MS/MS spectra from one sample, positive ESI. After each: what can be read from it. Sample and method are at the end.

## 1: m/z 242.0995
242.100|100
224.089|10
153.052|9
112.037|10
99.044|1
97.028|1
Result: Likely pantothenic acid, CC(C)(CO)C(O)C(=O)NCCC(=O)O (C9H17NO5, [M+Na]+). (p = 0.85). RT 0.6 min.
Candidates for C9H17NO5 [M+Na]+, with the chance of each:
  pantothenic acid, CC(C)(CO)C(O)C(=O)NCCC(=O)O (0.85)
  none of these (0.15)
Fragment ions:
  97.028 = C5H5O2+
  99.044 = C5H7O2+
  112.037 = C3H7NNaO2+
  153.052 = C6H10NaO3+ (C3H7NO2 lost)
  224.089 = C9H15NNaO4+ (H2O lost)
  242.100 = precursor

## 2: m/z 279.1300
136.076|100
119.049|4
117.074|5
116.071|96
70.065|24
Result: Fragments with one fitting formula: 136.076 C8H10NO+, 116.071 C5H10NO2+, 70.065 C4H8N+. Tentative formulas, best first: C9H19N4O6+ (score 0.41, explains 93%). RT 0.6 min.

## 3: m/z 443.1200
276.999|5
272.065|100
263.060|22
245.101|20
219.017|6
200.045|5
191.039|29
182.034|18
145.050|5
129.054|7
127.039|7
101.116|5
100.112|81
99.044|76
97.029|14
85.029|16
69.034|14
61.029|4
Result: Fragments with one fitting formula: 129.054 C6H9O3+, 127.039 C6H7O3+, 100.112 C6H14N+, 99.044 C5H7O2+, 97.029 C5H5O2+, 85.029 C4H5O2+, 69.034 C4H5O+. RT 0.5 min.

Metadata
Mass spectrometer: Q Exactive
Preparation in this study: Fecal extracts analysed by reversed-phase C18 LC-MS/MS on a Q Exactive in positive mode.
Sample metadata: run type: medium control
Study: ONR Primary - Rat - fecal
